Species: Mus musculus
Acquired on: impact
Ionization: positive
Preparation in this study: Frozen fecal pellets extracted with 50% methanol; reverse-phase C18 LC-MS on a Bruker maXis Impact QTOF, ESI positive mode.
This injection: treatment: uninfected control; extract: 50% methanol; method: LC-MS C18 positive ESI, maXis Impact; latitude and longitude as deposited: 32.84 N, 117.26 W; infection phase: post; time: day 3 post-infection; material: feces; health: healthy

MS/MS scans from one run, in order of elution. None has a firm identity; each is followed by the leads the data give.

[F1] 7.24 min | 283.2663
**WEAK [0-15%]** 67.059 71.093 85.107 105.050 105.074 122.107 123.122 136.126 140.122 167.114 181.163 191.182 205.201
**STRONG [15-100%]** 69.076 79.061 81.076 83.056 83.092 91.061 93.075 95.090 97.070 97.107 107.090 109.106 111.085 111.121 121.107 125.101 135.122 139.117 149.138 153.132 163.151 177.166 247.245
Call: Tentative composition C18H35O2+. A better scan would help confirm this. Some main peaks are unassigned, so the spectrum may be mixed.

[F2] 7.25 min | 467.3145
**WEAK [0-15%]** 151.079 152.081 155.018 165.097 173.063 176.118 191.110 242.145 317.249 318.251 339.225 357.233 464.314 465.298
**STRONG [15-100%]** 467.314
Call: Tentative composition C28H44NaO4+. A better scan would help confirm this. Estimated probability 0.78.

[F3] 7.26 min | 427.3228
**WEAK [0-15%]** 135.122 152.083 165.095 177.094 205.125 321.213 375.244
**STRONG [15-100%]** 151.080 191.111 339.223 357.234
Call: Ion C28H43O3+, likely [M+H]+ of C28H42O3; structure open. Some main peaks are unassigned, so the spectrum may be mixed.

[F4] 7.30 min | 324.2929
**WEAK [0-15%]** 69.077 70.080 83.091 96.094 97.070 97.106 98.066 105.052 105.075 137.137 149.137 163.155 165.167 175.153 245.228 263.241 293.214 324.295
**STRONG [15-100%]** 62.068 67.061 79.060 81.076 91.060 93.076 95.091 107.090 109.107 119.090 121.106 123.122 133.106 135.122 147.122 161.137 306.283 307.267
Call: Composition C20H38NO2+; not identified further. A better scan would help confirm this. Some main peaks are unassigned, so the spectrum may be mixed.

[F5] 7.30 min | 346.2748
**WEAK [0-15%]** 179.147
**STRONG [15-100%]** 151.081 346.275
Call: Tentative composition C22H36NO2+. A better scan would help confirm this.

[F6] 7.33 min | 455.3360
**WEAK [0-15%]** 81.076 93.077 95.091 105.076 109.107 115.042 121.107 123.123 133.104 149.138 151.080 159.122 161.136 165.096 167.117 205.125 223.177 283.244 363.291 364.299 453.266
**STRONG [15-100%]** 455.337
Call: Tentative composition C24H48NaO6+.

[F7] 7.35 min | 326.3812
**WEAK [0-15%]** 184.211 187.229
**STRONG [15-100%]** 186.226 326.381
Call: Composition C22H48N+; not identified further. A better scan would help confirm this.

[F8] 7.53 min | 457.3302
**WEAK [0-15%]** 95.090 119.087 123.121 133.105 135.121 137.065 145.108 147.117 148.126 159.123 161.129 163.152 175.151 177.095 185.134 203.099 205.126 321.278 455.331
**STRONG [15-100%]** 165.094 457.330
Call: Tentative composition C29H45O4+. A better scan would help confirm this.

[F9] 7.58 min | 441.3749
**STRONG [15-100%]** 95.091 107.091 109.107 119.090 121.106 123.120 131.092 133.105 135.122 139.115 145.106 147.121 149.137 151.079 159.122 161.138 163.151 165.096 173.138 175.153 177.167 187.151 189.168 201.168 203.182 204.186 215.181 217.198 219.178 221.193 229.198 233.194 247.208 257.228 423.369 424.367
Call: Composition C30H49O2+; not identified further. A better scan would help confirm this. Some main peaks are unassigned, so the spectrum may be mixed.

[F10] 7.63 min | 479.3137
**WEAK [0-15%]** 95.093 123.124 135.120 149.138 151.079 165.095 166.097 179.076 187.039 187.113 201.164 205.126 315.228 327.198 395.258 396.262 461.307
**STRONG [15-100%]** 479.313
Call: Ion C29H44NaO4+, likely [M+Na]+ of C29H44O4; structure open.

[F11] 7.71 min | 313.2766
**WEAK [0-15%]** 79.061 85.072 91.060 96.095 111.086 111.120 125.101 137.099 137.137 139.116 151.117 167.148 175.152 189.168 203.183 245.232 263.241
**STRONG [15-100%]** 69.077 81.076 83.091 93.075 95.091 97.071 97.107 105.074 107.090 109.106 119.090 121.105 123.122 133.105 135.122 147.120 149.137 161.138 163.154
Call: Tentative composition C19H37O3+. A better scan would help confirm this. Some main peaks are unassigned, so the spectrum may be mixed.

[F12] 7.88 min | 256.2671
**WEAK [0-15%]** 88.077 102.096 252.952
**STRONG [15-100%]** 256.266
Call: Tentative composition C16H34NO+. A better scan would help confirm this.

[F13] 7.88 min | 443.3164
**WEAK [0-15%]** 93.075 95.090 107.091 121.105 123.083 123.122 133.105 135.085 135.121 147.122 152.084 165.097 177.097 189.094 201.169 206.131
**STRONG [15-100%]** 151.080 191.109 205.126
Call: Tentative composition C28H43O4+. A better scan would help confirm this. Some main peaks are unassigned, so the spectrum may be mixed.

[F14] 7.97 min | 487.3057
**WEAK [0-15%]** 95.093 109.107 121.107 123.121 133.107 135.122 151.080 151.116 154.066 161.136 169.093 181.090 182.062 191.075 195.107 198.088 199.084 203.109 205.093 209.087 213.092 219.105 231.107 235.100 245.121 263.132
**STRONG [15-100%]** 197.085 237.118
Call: Tentative composition C29H43O6+. Some main peaks are unassigned, so the spectrum may be mixed.

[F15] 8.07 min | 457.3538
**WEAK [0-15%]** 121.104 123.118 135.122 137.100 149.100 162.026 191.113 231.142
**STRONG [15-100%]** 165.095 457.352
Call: Tentative composition C26H49O6+. A better scan would help confirm this.

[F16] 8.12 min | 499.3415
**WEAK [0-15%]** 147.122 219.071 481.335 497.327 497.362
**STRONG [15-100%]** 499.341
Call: Ion C29H48NaO5+, likely [M+Na]+ of C29H48O5; structure open.
